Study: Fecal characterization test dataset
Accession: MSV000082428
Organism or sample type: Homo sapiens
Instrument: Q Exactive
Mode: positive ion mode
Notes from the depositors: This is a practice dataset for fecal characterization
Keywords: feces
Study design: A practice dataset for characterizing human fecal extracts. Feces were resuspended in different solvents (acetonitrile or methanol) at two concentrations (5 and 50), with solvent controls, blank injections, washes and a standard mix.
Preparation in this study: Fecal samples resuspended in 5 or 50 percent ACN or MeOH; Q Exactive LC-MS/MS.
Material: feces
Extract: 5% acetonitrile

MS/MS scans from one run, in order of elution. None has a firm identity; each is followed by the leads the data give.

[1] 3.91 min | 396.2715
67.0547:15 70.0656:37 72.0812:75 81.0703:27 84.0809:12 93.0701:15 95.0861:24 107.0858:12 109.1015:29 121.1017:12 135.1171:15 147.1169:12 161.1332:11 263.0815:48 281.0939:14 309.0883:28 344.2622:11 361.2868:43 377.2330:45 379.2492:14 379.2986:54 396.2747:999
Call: Tentative composition C22H38NO5+. Estimated probability 0.72.
Annotated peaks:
  67.0547 C5H7+
  70.0656 C4H8N+
  72.0812 C4H10N+
  81.0703 C6H9+
  84.0809 C5H10N+
  93.0701 C7H9+
  95.0861 C7H11+
  107.0858 C8H11+
  109.1015 C8H13+
  121.1017 C9H13+
  135.1171 C10H15+
  147.1169 C11H15+
  161.1332 C12H17+
  379.2492 C22H35O5+ (NH3 lost)
  396.2747 C22H38NO5+ (precursor)

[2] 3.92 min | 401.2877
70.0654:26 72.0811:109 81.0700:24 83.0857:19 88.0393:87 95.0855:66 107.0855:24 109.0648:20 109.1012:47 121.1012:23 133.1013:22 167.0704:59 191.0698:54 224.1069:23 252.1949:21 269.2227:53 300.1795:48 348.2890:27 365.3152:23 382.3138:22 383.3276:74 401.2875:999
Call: By mass alone: 133.1013 C10H13+, 121.1012 C9H13+, 109.1012 C8H13+, 109.0648 C7H9O+, 107.0855 C8H11+, 95.0855 C7H11+, 88.0393 C3H6NO2+, 83.0857 C6H11+, 81.0700 C6H9+, 72.0811 C4H10N+, 70.0654 C4H8N+. Often a marker: 70.0654 (proline immonium); isomers are possible. No formula scored well. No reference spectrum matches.

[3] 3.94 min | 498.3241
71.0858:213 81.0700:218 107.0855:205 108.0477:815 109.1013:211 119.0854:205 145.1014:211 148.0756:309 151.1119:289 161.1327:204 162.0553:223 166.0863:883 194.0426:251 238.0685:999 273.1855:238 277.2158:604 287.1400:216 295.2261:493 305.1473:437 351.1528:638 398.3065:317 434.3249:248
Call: Likely formula C27H47NO5S ([M+H]+, ion C27H48NO5S+). Class: Steroids and steroid derivatives. This scan alone may not settle the call. Estimated probability 0.88.
Structure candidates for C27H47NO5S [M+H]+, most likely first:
  CC(CCC(=O)NCCS(C)=O)C1CCC2C3C(O)CC4CC(O)CCC4(C)C3CC(O)C12C, p=0.15
  CC(CCC(=O)NCCS(C)=O)C1CCC2C3C(O)C(O)C4CC(O)CCC4(C)C3CCC12C (in silico), p=0.09
  not listed, p=0.76
Annotated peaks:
  71.0858 C5H11+
  81.0700 C6H9+
  107.0855 C8H11+
  108.0477 C3H10NOS+
  109.1013 C8H13+
  119.0854 C9H11+
  145.1014 C11H13+
  148.0756 C9H10NO+
  151.1119 C10H15O+
  161.1327 C12H17+
  162.0553 C9H8NO2+
  166.0863 C9H12NO2+
  238.0685 C15H12NS+
  273.1855 C18H25O2+
  277.2158 C18H29O2+
  295.2261 C18H31O3+
  398.3065 C26H40NO2+ (CH8O3S lost)
  434.3249 C26H44NO4+ (CH4OS lost)

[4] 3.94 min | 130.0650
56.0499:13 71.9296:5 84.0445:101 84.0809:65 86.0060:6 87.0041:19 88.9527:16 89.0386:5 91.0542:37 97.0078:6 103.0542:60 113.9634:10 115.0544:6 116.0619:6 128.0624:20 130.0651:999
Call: Tentative composition C9H8N+.

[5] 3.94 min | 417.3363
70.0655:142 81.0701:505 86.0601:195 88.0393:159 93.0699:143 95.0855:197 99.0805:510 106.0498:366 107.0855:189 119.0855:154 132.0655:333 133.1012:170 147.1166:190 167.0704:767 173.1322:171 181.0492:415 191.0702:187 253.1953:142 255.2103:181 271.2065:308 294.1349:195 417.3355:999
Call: By mass alone: 173.1322 C13H17+, 167.0704 C9H11O3+, 147.1166 C11H15+, 133.1012 C10H13+, 132.0655 C5H10NO3+, 119.0855 C9H11+, 107.0855 C8H11+, 106.0498 C3H8NO3+, 99.0805 C6H11O+, 95.0855 C7H11+, 93.0699 C7H9+, 88.0393 C3H6NO2+, 86.0601 C4H8NO+, 81.0701 C6H9+, 70.0655 C4H8N+. Often a marker: 70.0655 (proline immonium); isomers are possible. No formula scored well. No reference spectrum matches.

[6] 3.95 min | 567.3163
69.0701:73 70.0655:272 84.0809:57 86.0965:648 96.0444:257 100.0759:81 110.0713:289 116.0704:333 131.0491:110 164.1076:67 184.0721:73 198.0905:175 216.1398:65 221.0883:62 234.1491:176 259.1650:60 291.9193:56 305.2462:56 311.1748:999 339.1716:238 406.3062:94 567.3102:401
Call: By mass alone: 164.1076 C10H14NO+, 116.0704 C5H10NO2+, 110.0713 C5H8N3+, 100.0759 C5H10NO+, 96.0444 C5H6NO+, 86.0965 C5H12N+, 84.0809 C5H10N+, 70.0655 C4H8N+, 69.0701 C5H9+. Often a marker: 110.0713 (histidine immonium), 70.0655 (proline immonium); isomers are possible. Tentative formulas, best first: C31H43N4O6+ (score 0.11, explains 94%). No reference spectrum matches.

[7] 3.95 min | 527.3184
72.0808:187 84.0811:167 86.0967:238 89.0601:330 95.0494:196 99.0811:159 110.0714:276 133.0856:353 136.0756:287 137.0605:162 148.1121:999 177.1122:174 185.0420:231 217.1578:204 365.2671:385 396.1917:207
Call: Mass differences fit C6H10O5 to 365.2671. By mass alone: 148.1121 C10H14N+, 136.0756 C8H10NO+, 133.0856 C6H13O3+, 110.0714 C5H8N3+, 99.0811 C6H11O+, 95.0494 C6H7O+, 89.0601 C4H9O2+, 86.0967 C5H12N+, 84.0811 C5H10N+, 72.0808 C4H10N+. Often a marker: 136.0756 (tyrosine immonium), 133.0856 (polyethylene glycol unit), 110.0714 (histidine immonium); isomers are possible. No formula scored well. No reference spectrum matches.

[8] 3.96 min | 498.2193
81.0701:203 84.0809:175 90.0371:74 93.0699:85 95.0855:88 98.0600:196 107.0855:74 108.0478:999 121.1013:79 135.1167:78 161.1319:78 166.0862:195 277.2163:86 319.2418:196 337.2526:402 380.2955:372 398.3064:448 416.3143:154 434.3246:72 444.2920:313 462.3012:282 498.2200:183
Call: By mass alone: 161.1319 C12H17+, 135.1167 C10H15+, 121.1013 C9H13+, 107.0855 C8H11+, 98.0600 C5H8NO+, 95.0855 C7H11+, 93.0699 C7H9+, 84.0809 C5H10N+, 81.0701 C6H9+. Often a marker: 84.0809 (lysine or pipecolate immonium); isomers are possible. No formula scored well. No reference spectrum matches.

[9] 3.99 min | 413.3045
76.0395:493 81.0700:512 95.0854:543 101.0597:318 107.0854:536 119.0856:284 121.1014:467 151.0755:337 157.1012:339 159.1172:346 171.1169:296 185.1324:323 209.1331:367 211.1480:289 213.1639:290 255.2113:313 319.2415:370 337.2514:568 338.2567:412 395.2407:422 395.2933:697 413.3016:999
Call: Mass differences fit H2O to 395.2933. By mass alone: 171.1169 C13H15+, 159.1172 C12H15+, 157.1012 C12H13+, 151.0755 C9H11O2+, 121.1014 C9H13+, 119.0856 C9H11+, 107.0854 C8H11+, 101.0597 C5H9O2+, 95.0854 C7H11+, 81.0700 C6H9+, 76.0395 C2H6NO2+. No formula scored well. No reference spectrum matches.

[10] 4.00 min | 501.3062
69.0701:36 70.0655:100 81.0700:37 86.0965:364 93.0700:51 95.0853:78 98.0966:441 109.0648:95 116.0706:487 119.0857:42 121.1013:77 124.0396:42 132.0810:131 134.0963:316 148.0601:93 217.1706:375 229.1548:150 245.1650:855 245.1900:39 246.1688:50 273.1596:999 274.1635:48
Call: By mass alone: 134.0963 C9H12N+, 132.0810 C9H10N+, 121.1013 C9H13+, 116.0706 C5H10NO2+, 109.0648 C7H9O+, 98.0966 C6H12N+, 95.0853 C7H11+, 93.0700 C7H9+, 86.0965 C5H12N+, 70.0655 C4H8N+. Often a marker: 86.0965 (leucine or isoleucine immonium); isomers are possible. Tentative formulas, best first: C27H41N4O5+ (score 0.20, explains 100%). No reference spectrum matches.

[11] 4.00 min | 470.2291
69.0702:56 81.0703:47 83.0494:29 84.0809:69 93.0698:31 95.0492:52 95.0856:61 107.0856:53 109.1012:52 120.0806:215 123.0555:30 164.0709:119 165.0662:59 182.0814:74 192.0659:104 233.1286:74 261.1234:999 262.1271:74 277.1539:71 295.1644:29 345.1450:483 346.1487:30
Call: Tentative composition C25H32N3O6+. Estimated probability 0.59.
Annotated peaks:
  69.0702 C5H9+
  81.0703 C6H9+
  84.0809 C5H10N+
  95.0492 C6H7O+
  95.0856 C7H11+
  107.0856 C8H11+
  109.1012 C8H13+
  120.0806 C8H10N+
  164.0709 C9H10NO2+
  165.0662 C8H9N2O2+
  182.0814 C9H12NO3+
  192.0659 C10H10NO3+
  233.1286 C13H17N2O2+
  261.1234 C14H17N2O3+
  277.1539 C15H21N2O3+ (C10H11NO3 lost)
  345.1450 C18H21N2O5+ (C7H11NO lost)

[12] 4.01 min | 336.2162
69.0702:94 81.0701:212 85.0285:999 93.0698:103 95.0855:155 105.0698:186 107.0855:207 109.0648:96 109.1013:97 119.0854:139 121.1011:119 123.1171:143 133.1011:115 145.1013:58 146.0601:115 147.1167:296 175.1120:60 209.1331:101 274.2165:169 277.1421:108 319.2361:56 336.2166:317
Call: The ion is C19H30NO4+. This scan alone may not settle the call. Estimated probability 0.97.
Annotated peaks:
  69.0702 C5H9+
  81.0701 C6H9+
  85.0285 C4H5O2+
  93.0698 C7H9+
  95.0855 C7H11+
  105.0698 C8H9+
  107.0855 C8H11+
  109.0648 C7H9O+
  109.1013 C8H13+
  119.0854 C9H11+
  121.1011 C9H13+
  123.1171 C9H15+
  133.1011 C10H13+
  145.1013 C11H13+ (C8H17NO4 lost)
  146.0601 C9H8NO+ (C10H22O3 lost)
  147.1167 C11H15+ (C8H15NO4 lost)
  175.1120 C12H15O+ (C7H15NO3 lost)
  209.1331 C16H17+ (C3H13NO4 lost)
  274.2165 C18H28NO+ (CH2O3 lost)
  336.2166 C19H30NO4+ (precursor)

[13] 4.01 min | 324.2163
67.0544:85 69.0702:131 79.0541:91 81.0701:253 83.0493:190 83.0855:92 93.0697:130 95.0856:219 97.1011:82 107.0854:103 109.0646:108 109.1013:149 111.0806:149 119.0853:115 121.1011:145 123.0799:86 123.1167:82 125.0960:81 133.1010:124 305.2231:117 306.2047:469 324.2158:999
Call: The ion is C18H30NO4+. Estimated probability 1.00.
Annotated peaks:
  67.0544 C5H7+
  69.0702 C5H9+
  79.0541 C6H7+
  81.0701 C6H9+
  83.0493 C5H7O+
  83.0855 C6H11+
  93.0697 C7H9+
  95.0856 C7H11+
  97.1011 C7H13+
  107.0854 C8H11+
  109.0646 C7H9O+
  109.1013 C8H13+
  111.0806 C7H11O+
  119.0853 C9H11+
  121.1011 C9H13+
  123.0799 C8H11O+
  123.1167 C9H15+
  125.0960 C8H13O+ (C10H17NO3 lost)
  133.1010 C10H13+ (C8H17NO4 lost)
  324.2158 C18H30NO4+ (precursor)

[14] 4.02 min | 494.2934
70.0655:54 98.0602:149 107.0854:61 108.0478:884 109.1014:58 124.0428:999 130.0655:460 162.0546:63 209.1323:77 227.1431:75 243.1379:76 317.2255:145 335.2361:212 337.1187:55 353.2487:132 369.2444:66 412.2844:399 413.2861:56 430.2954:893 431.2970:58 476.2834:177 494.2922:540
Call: Tentative composition C27H44NO5S+. Class: Steroids and steroid derivatives. Estimated probability 0.80.
Structure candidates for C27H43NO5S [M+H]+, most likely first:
  CC(CCC(=O)NCCS(C)=O)C1CCC2C3C(=O)CC4CC(O)CCC4(C)C3CC(=O)C12C (in silico), p=0.13
  not listed, p=0.87
Annotated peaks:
  70.0655 C4H8N+
  98.0602 C5H8NO+
  107.0854 C8H11+
  108.0478 C3H10NOS+
  109.1014 C8H13+
  124.0428 C3H10NO2S+
  130.0655 C9H8N+
  162.0546 C9H8NO2+
  209.1323 C16H17+
  227.1431 C16H19O+
  243.1379 C16H19O2+
  317.2255 C24H29+ (C3H15NO5S lost)
  335.2361 C24H31O+ (C3H13NO4S lost)
  353.2487 C24H33O2+ (C3H11NO3S lost)
  369.2444 C21H37O3S+ (C6H7NO2 lost)
  412.2844 C26H38NO3+ (CH6O2S lost)
  430.2954 C26H40NO4+ (CH4OS lost)
  476.2834 C27H42NO4S+ (H2O lost)
  494.2922 C27H44NO5S+ (precursor)

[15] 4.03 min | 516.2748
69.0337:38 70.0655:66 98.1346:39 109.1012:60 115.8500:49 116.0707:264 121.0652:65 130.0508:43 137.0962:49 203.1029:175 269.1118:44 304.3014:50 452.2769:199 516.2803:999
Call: By mass alone: 137.0962 C9H13O+, 121.0652 C8H9O+, 116.0707 C5H10NO2+, 109.1012 C8H13+, 70.0655 C4H8N+, 69.0337 C4H5O+. Often a marker: 70.0655 (proline immonium); isomers are possible. No formula scored well. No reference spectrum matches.

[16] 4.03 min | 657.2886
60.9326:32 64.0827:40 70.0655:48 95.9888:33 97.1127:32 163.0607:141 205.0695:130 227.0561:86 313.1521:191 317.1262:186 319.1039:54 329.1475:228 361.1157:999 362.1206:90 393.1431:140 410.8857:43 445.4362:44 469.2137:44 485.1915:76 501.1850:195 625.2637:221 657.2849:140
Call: Likely formula C34H42N4O8 ([M+Na]+, ion C34H42N4NaO8+). Class: Tetrapyrroles and derivatives. Estimated probability 0.85.
Annotated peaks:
  70.0655 C4H8N+
  205.0695 C7H10N4NaO2+
  227.0561 C11H7N4O2+
  313.1521 C16H22N2NaO3+
  317.1262 C18H18N2NaO2+
  329.1475 C16H22N2NaO4+
  361.1157 C19H18N2NaO4+
  501.1850 C26H28N3NaO6+•
  625.2637 C33H38N4NaO7+ (CH4O lost)
  657.2849 C34H42N4NaO8+ (precursor)

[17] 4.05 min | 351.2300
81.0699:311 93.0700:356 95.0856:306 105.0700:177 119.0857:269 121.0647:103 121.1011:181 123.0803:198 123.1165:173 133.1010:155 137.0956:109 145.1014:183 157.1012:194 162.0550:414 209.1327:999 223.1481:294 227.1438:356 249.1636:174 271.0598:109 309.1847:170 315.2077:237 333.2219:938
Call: Tentative composition C24H31O2+. Estimated probability 0.73.
Structure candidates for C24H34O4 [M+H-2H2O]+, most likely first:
  12alpha-hydroxy-3-oxochola-4,6-dien-24-oate, CC(CCC(=O)O)C1CCC2C3C=CC4=CC(=O)CCC4(C)C3CC(O)C12C, p=0.14
  not listed, p=0.86
Annotated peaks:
  81.0699 C6H9+
  93.0700 C7H9+
  95.0856 C7H11+
  105.0700 C8H9+
  119.0857 C9H11+
  121.0647 C8H9O+
  121.1011 C9H13+
  123.0803 C8H11O+
  123.1165 C9H15+
  133.1010 C10H13+
  137.0956 C9H13O+
  145.1014 C11H13+
  157.1012 C12H13+ (C12H18O2 lost)
  209.1327 C16H17+ (C8H14O2 lost)
  223.1481 C17H19+ (C7H12O2 lost)
  227.1438 C16H19O+ (C8H12O lost)
  249.1636 C19H21+ (C5H10O2 lost)
  309.1847 C21H25O2+ (C3H6 lost)
  333.2219 C24H29O+ (H2O lost)

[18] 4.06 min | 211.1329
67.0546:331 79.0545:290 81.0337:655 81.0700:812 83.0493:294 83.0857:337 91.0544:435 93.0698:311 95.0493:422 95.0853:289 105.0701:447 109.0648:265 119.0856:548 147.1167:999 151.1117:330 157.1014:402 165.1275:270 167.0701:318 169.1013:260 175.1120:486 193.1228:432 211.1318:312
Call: A weak lead: FA 12:2;O2, C12H20O4, [M+H-H2O]+. Estimated probability 0.57.
Annotated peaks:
  67.0546 C5H7+ (C7H12O3 lost)
  79.0545 C6H7+ (C6H12O3 lost)
  81.0337 C5H5O+ (C7H14O2 lost)
  81.0700 C6H9+ (C6H10O3 lost)
  83.0493 C5H7O+ (C7H12O2 lost)
  83.0857 C6H11+ (C6H8O3 lost)
  91.0544 C7H7+ (C5H12O3 lost)
  93.0698 C7H9+ (C5H10O3 lost)
  95.0493 C6H7O+ (C6H12O2 lost)
  95.0853 C7H11+ (C5H8O3 lost)
  105.0701 C8H9+ (C4H10O3 lost)
  109.0648 C7H9O+ (C5H10O2 lost)
  119.0856 C9H11+ (C3H8O3 lost)
  147.1167 C11H15+ (CH2O2 + H2O lost)
  151.1117 C10H15O+ (C2H4O2 lost)
  157.1014 C12H13+ (3 H2O lost)
  165.1275 C11H17O+ (CH2O2 lost)
  167.0701 C9H11O3+ (C3H8 lost)
  175.1120 C12H15O+ (2 H2O lost)
  193.1228 C12H17O2+ (H2O lost)
  211.1318 C12H19O3+ (precursor)

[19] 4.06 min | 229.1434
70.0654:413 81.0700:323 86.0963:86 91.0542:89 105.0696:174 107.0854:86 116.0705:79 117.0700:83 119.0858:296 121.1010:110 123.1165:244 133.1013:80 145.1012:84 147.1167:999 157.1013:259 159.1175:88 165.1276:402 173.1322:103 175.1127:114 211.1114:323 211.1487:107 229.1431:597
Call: Mass differences fit 3 H2O to 175.1127, CH2O2 + H2O to 165.1276. By mass alone: 165.1276 C11H17O+, 123.1165 C9H15+, 121.1010 C9H13+, 107.0854 C8H11+, 86.0963 C5H12N+, 81.0700 C6H9+, 70.0654 C4H8N+. Often a marker: 70.0654 (proline immonium); isomers are possible. No formula scored well. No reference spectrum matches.

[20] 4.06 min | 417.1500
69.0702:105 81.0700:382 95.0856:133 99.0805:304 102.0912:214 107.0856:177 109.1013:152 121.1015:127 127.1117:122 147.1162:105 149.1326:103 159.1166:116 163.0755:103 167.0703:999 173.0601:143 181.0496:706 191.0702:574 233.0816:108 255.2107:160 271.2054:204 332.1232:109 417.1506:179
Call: Tentative formulas, best first: C17H25N2O10+ (score 0.81, explains 87%); C18H29N2O5S2+ (score 0.10, explains 91%). The first would be C17H24N2O10 as [M+H]+. If C17H25N2O10+: fragments: 233.0816 C13H13O4+, 191.0702 C11H11O3+, 181.0496 C9H9O4+, 173.0601 C11H9O2+, 167.0703 C9H11O3+, 163.0755 C10H11O2+, 159.1166 C12H15+, 149.1326 C11H17+, 147.1162 C11H15+, 127.1117 C8H15O+, 121.1015 C9H13+, 109.1013 C8H13+, 107.0856 C8H11+, 102.0912 C5H12NO+, 99.0805 C6H11O+, 95.0856 C7H11+, 81.0700 C6H9+, 69.0702 C5H9+. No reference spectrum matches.

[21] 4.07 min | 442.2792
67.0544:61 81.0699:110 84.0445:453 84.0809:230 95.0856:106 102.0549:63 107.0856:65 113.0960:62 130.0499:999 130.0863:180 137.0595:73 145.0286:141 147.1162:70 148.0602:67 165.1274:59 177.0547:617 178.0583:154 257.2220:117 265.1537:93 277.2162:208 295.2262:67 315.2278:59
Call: Tentative composition C23H40NO7+. Estimated probability 0.56.
Annotated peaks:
  67.0544 C5H7+
  81.0699 C6H9+
  84.0445 C4H6NO+
  84.0809 C5H10N+
  95.0856 C7H11+
  102.0549 C4H8NO2+
  107.0856 C8H11+
  113.0960 C7H13O+
  130.0499 C5H8NO3+
  130.0863 C6H12NO2+
  137.0595 C8H9O2+
  145.0286 C9H5O2+
  147.1162 C11H15+
  148.0602 C5H10NO4+
  165.1274 C11H17O+
  177.0547 C10H9O3+
  277.2162 C18H29O2+ (C5H11NO5 lost)
  295.2262 C18H31O3+ (C5H9NO4 lost)

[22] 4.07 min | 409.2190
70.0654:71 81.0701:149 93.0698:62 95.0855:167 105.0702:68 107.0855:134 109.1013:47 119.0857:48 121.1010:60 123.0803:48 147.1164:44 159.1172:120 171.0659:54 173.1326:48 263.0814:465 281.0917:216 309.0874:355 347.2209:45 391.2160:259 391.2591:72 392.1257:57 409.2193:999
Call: By mass alone: 173.1326 C13H17+, 159.1172 C12H15+, 147.1164 C11H15+, 123.0803 C8H11O+, 121.1010 C9H13+, 119.0857 C9H11+, 109.1013 C8H13+, 107.0855 C8H11+, 105.0702 C8H9+, 95.0855 C7H11+, 93.0698 C7H9+, 81.0701 C6H9+, 70.0654 C4H8N+. Often a marker: 70.0654 (proline immonium); isomers are possible. No formula scored well. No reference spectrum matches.
